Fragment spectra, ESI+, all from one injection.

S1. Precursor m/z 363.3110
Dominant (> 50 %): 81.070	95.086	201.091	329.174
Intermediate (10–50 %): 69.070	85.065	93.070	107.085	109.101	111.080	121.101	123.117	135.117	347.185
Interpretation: By mass alone: 135.117 C10H15+, 123.117 C9H15+, 109.101 C8H13+, 107.085 C8H11+, 95.086 C7H11+, 93.070 C7H9+, 81.070 C6H9+, 69.070 C5H9+. Formula: undetermined. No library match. tR 3.4 min.

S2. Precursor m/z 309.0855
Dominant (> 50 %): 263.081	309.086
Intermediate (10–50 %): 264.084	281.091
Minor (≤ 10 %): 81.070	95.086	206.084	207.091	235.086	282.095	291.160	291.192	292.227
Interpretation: Likely Flazin, O=C(O)c1cc2c([nH]c3ccccc32)c(-c2ccc(CO)o2)n1 (C17H12N2O4, [M+H]+). tR 3.2 min.
Peak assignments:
- 309.086: C17H13N2O4+ precursor
- 281.091: C16H13N2O3+ (loss of CO)
- 263.081: C16H11N2O2+ (loss of CH2O2)
Ranked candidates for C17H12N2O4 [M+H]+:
- 75% Flazin, O=C(O)c1cc2c([nH]c3ccccc32)c(-c2ccc(CO)o2)n1
- 25% not listed

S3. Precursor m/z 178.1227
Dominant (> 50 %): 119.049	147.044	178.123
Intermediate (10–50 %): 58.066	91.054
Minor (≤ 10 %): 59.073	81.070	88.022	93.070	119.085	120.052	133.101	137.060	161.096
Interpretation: Ion C11H16NO+, likely [M]+ of C11H16NO; structure open. tR 3.3 min.
Peak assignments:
- 178.123: C11H16NO+ precursor
- 119.049: C8H7O+ (loss of C3H9N)
- 91.054: C7H7+ (loss of C4H9NO)
- 58.066: C3H8N+ (loss of C8H8O)
Ranked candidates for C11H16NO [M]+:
- 31% (2-formylphenyl)methyl-trimethylazanium, C[N+](C)(C)Cc1ccccc1C=O
- 18% trimethyl(phenacyl)azanium, C[N+](C)(C)CC(=O)c1ccccc1
- 11% (3-formylphenyl)methyl-trimethylazanium, C[N+](C)(C)Cc1cccc(C=O)c1
- 40% not listed

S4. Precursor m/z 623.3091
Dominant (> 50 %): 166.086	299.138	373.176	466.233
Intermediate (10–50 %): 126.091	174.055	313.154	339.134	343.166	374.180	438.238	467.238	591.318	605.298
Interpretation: Ion C33H43N4O8+, likely [M+H]+ of C33H42N4O8; structure open. Class: Tetrapyrroles and derivatives. This scan alone may not settle the call. tR 3.2 min.
Peak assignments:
- 605.298: C33H41N4O7+ (loss of H2O)
- 466.233: C26H32N3O5+ (loss of C7H11NO3)
- 438.238: C25H32N3O4+ (loss of C8H11NO4)
- 373.176: C20H25N2O5+
- 343.166: C19H23N2O4+
- 339.134: C19H19N2O4+
- 313.154: C18H21N2O3+
- 299.138: C17H19N2O3+
- 174.055: C10H8NO2+
- 166.086: C9H12NO2+
- 126.091: C7H12NO+

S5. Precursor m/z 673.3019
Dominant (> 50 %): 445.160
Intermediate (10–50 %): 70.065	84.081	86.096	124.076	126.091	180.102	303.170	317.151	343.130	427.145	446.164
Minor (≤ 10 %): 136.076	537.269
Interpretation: By mass alone: 136.076 C8H10NO+, 86.096 C5H12N+, 84.081 C5H10N+, 70.065 C4H8N+. Possible markers: 86.096 (leucine or isoleucine immonium), 84.081 (lysine or pipecolate immonium), 70.065 (proline immonium). Formula: undetermined. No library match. tR 3.4 min.

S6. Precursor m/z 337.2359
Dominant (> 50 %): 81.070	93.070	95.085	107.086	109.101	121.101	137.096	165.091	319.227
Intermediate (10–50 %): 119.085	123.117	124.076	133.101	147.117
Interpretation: By mass alone: 147.117 C11H15+, 123.117 C9H15+, 119.085 C9H11+, 109.101 C8H13+, 107.086 C8H11+, 95.085 C7H11+, 93.070 C7H9+, 81.070 C6H9+. Formula: undetermined. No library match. tR 3.4 min.

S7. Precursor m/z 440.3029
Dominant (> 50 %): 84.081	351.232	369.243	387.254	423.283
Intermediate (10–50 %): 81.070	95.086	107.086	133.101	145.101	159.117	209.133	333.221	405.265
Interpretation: Ion formula probably C24H42NO6+. This scan alone may not settle the call. tR 3.4 min.
Peak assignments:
- 405.265: C24H37O5+ (loss of H2O + NH3)
- 387.254: C24H35O4+ (loss of 2 H2O + NH3)
- 369.243: C24H33O3+ (loss of H9NO3)
- 351.232: C24H31O2+ (loss of H11NO4)
- 209.133: C16H17+
- 159.117: C12H15+
- 145.101: C11H13+
- 107.086: C8H11+
- 95.086: C7H11+
- 81.070: C6H9+

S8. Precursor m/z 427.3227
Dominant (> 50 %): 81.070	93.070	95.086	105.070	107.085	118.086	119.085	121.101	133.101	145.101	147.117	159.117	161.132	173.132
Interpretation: By mass alone: 173.132 C13H17+, 161.132 C12H17+, 159.117 C12H15+, 147.117 C11H15+, 145.101 C11H13+, 119.085 C9H11+, 118.086 C5H12NO2+, 107.085 C8H11+, 105.070 C8H9+, 95.086 C7H11+, 93.070 C7H9+, 81.070 C6H9+. Formula: undetermined. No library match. tR 3.4 min.

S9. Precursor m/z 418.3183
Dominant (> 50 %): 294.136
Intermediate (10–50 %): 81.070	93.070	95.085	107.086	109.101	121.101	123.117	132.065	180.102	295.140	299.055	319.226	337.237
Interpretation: By mass alone: 132.065 C5H10NO3+, 123.117 C9H15+, 109.101 C8H13+, 107.086 C8H11+, 95.085 C7H11+, 93.070 C7H9+, 81.070 C6H9+. Formula: undetermined. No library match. tR 3.3 min.

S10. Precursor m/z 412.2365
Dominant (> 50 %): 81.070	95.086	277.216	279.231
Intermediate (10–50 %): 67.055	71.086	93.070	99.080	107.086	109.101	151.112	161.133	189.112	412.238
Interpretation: Ion C18H38NO7S+, likely [M+NH4]+ of C18H34O7S; structure open. tR 3.3 min.
Peak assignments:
- 412.238: C18H38NO7S+ precursor
- 189.112: C9H17O4+
- 161.133: C12H17+
- 151.112: C10H15O+
- 109.101: C8H13+
- 107.086: C8H11+
- 99.080: C6H11O+
- 95.086: C7H11+
- 93.070: C7H9+
- 81.070: C6H9+
- 71.086: C5H11+
- 67.055: C5H7+

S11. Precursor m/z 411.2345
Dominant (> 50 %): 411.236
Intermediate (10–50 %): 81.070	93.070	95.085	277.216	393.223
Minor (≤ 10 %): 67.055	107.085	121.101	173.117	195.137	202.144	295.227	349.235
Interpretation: Neutral losses: H2O to 393.223. By mass alone: 107.085 C8H11+, 95.085 C7H11+, 93.070 C7H9+, 81.070 C6H9+, 67.055 C5H7+. Formula: undetermined. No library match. tR 3.4 min.

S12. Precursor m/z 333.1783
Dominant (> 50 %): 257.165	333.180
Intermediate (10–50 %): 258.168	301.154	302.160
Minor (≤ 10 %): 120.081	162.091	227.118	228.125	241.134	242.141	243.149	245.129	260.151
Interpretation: Ion formula probably C18H25N2O4+. This scan alone may not settle the call. tR 3.3 min.
Peak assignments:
- 333.180: C18H25N2O4+ precursor
- 301.154: C17H21N2O3+ (loss of CH4O)
- 257.165: C16H21N2O+ (loss of C2H4O3)
- 245.129: C14H17N2O2+ (loss of C4H8O2)
- 243.149: C15H19N2O+ (loss of C3H6O3)
- 162.091: C10H12NO+ (loss of C8H13NO3)
- 120.081: C8H10N+

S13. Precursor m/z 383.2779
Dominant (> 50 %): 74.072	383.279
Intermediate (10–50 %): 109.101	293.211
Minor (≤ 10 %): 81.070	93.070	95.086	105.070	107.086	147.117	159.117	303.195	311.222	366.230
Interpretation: Ion formula probably C22H39O5+. This scan alone may not settle the call. tR 3.4 min.

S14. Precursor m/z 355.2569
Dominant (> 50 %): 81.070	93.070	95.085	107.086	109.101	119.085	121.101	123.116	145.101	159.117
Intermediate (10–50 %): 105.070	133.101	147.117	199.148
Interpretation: By mass alone: 147.117 C11H15+, 145.101 C11H13+, 123.116 C9H15+, 119.085 C9H11+, 109.101 C8H13+, 107.086 C8H11+, 105.070 C8H9+, 95.085 C7H11+, 93.070 C7H9+, 81.070 C6H9+. Formula candidates: C19H35N2O4+ (92% of fragment height). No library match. tR 3.4 min.

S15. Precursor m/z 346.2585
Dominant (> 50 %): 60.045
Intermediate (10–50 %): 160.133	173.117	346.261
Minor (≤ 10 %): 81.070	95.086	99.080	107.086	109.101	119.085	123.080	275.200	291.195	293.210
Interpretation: Formula candidates: C18H36NO5+ (91% of fragment height). Assuming C18H36NO5+: main product ions: 293.210 C18H29O3+, 275.200 C18H27O2+, 173.117 C9H17O3+, 160.133 C8H18NO2+, 123.080 C8H11O+, 119.085 C9H11+, 109.101 C8H13+, 107.086 C8H11+, 99.080 C6H11O+, 95.086 C7H11+, 81.070 C6H9+. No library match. tR 3.2 min.

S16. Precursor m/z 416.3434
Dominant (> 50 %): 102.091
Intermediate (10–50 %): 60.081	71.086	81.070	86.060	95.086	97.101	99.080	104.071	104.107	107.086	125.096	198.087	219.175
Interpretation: By mass alone: 107.086 C8H11+, 104.107 C5H14NO+, 104.071 C4H10NO2+, 97.101 C7H13+, 95.086 C7H11+, 86.060 C4H8NO+, 81.070 C6H9+, 71.086 C5H11+, 60.081 C3H10N+. Possible markers: 104.107 (choline). Formula: undetermined. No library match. tR 3.4 min.

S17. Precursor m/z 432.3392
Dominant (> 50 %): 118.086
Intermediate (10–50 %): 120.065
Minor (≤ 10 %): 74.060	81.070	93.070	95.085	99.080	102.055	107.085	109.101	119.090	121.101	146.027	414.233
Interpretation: By mass alone: 120.065 C4H10NO3+, 118.086 C5H12NO2+, 74.060 C3H8NO+. Formula: undetermined. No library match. tR 3.4 min.

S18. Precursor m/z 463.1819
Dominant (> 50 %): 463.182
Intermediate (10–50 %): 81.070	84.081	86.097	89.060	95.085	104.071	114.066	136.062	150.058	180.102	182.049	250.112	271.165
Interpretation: Ion formula probably C24H28N2NaO6+. This scan alone may not settle the call. tR 3.2 min.
Peak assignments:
- 463.182: C24H28N2NaO6+ precursor
- 271.165: C13H23N2O4+ (loss of C11H5NaO2)
- 180.102: C10H14NO2+
- 104.071: C4H10NO2+
- 95.085: C7H11+
- 86.097: C5H12N+
- 84.081: C5H10N+
- 81.070: C6H9+

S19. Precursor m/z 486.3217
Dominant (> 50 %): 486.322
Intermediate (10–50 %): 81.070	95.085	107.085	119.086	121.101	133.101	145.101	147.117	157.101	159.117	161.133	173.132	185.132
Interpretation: Ion formula probably C29H44NO5+. This scan alone may not settle the call. tR 3.4 min.
Peak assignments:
- 486.322: C29H44NO5+ precursor
- 185.132: C14H17+
- 173.132: C13H17+
- 161.133: C12H17+
- 159.117: C12H15+
- 157.101: C12H13+
- 147.117: C11H15+
- 145.101: C11H13+
- 119.086: C9H11+
- 107.085: C8H11+
- 95.085: C7H11+
- 81.070: C6H9+

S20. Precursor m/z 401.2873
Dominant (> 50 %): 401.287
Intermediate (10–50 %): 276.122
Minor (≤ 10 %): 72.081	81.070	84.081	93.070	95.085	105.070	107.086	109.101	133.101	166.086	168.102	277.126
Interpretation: By mass alone: 109.101 C8H13+, 107.086 C8H11+, 105.070 C8H9+, 95.085 C7H11+, 93.070 C7H9+, 84.081 C5H10N+, 81.070 C6H9+, 72.081 C4H10N+. Formula: undetermined. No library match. tR 3.3 min.

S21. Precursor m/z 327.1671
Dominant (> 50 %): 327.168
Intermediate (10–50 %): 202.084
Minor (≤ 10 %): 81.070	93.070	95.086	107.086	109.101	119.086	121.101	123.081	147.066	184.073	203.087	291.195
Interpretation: By mass alone: 95.086 C7H11+, 81.070 C6H9+. Formula: undetermined. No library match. tR 3.3 min.

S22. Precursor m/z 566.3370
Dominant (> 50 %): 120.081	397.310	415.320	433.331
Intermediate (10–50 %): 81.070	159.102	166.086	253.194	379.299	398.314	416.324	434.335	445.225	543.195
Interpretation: Ion formula probably C27H52NO9S+. tR 3.5 min.

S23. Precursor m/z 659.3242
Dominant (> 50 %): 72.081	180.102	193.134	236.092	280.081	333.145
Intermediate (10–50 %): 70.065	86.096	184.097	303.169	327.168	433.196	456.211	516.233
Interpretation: Ion formula probably C33H47N4O10+. tR 3.3 min.
Peak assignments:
- 516.233: C26H34N3O8+ (loss of C7H13NO2)
- 433.196: C22H29N2O7+
- 333.145: C17H21N2O5+
- 303.169: C17H23N2O3+
- 280.081: C13H14NO6+
- 236.092: C12H14NO4+
- 193.134: C11H17N2O+
- 184.097: C9H14NO3+
- 180.102: C10H14NO2+
- 86.096: C5H12N+
- 72.081: C4H10N+
- 70.065: C4H8N+

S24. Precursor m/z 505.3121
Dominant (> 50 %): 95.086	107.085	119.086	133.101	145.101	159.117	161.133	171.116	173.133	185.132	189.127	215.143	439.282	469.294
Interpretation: Ion formula probably C29H45O7+. This scan alone may not settle the call. tR 3.3 min.
Peak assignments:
- 469.294: C29H41O5+ (loss of 2 H2O)
- 439.282: C28H39O4+ (loss of CH6O3)
- 215.143: C15H19O+
- 189.127: C13H17O+
- 185.132: C14H17+
- 173.133: C13H17+
- 171.116: C13H15+
- 161.133: C12H17+
- 159.117: C12H15+
- 145.101: C11H13+
- 119.086: C9H11+
- 107.085: C8H11+
- 95.086: C7H11+

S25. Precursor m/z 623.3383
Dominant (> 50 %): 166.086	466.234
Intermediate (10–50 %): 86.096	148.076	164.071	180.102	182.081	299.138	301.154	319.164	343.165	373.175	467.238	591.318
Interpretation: By mass alone: 86.096 C5H12N+. Formula: undetermined. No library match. tR 3.3 min.

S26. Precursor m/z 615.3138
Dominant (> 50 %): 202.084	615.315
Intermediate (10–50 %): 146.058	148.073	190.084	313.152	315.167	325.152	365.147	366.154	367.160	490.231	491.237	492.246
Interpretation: [M+Na]+ of C33H44N4O6; best candidate, uncertain: Urobilinogen, CCC1=C(C)C(Cc2[nH]c(Cc3[nH]c(CC4NC(=O)C(C)=C4CC)c(C)c3CCC(=O)O)c(CCC(=O)O)c2C)NC1=O. Class: Tetrapyrroles and derivatives. tR 3.2 min.
Peak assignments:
- 615.315: C33H44N4NaO6+ precursor
- 492.246: C26H35N3NaO5+ (loss of C7H9NO)
- 491.237: C26H34N3NaO5+•
- 202.084: C10H13NNaO2+
- 190.084: C9H13NNaO2+
- 148.073: C7H11NNaO+
- 146.058: C7H9NNaO+
Ranked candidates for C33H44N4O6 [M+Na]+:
- 64% Urobilinogen, CCC1=C(C)C(Cc2[nH]c(Cc3[nH]c(CC4NC(=O)C(C)=C4CC)c(C)c3CCC(=O)O)c(CCC(=O)O)c2C)NC1=O
- 4% CCC1=C(C)C(Cc2[nH]c(Cc3[nH]c(CC4NC(=O)C(CC)=C4C)c(C)c3CCC(=O)O)c(CCC(=O)O)c2C)NC1=O
- 32% not listed

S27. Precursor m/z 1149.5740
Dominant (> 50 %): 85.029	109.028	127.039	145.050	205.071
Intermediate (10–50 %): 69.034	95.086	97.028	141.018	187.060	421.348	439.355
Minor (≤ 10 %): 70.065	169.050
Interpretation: [M+H]+ of C55H88O25; a weak lead is CC(=O)OC1CC(C)(C)CC2C3=CCC4C5(C)CCC(OC6OC(C(=O)O)C(O)C(OC7OCC(O)C(O)C7OC7OC(CO)C(O)C(O)C7O)C6OC6OC(CO)C(O)C(O)C6O)C(C)(C)C5CCC4(C)C3(C)CC(O)C12CO or something close to it. tR 3.2 min.
Peak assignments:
- 439.355: C30H47O2+
- 421.348: C30H45O+
- 205.071: C8H13O6+
- 187.060: C8H11O5+
- 169.050: C8H9O4+
- 145.050: C6H9O4+
- 141.018: C6H5O4+
- 127.039: C6H7O3+
- 109.028: C6H5O2+
- 97.028: C5H5O2+
- 95.086: C7H11+
- 85.029: C4H5O2+
- 69.034: C4H5O+

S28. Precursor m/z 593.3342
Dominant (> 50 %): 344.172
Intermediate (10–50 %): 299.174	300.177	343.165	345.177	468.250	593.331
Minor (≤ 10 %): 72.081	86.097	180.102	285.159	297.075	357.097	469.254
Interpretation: Ion C33H45N4O6+, likely [M+H]+ of C33H44N4O6; structure open. Class: Tetrapyrroles and derivatives. tR 3.4 min.
Peak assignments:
- 593.331: C33H45N4O6+ precursor
- 468.250: C26H34N3O5+ (loss of C7H11NO)
- 344.172: C19H24N2O4+•
- 343.165: C19H23N2O4+
- 300.177: C13H24N4O4+•
- 299.174: C18H23N2O2+
- 285.159: C17H21N2O2+
- 180.102: C10H14NO2+
- 86.097: C5H12N+
- 72.081: C4H10N+
Ranked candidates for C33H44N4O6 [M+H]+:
- 16% CCC1=C(C)C(Cc2[nH]c(C=C3N=C(CC4NC(=O)C(C)C4CC)C(C)=C3CCC(=O)O)c(CCC(=O)O)c2C)NC1=O (in silico)
- 84% not listed

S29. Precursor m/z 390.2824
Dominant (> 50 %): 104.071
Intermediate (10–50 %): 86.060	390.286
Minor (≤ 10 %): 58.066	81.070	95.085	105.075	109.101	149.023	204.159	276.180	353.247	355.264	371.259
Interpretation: By mass alone: 104.071 C4H10NO2+, 86.060 C4H8NO+. Formula candidates: C20H40NO6+ (82% of fragment height). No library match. tR 3.2 min.

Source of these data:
Sample origin: Mus musculus
MS platform: Q Exactive
Study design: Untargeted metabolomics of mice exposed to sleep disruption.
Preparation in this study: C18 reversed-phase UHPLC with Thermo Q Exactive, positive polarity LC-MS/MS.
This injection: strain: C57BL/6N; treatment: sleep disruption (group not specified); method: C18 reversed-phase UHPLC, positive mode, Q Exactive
Dataset: ONR MouseStudy
Keywords: Sleep disruption
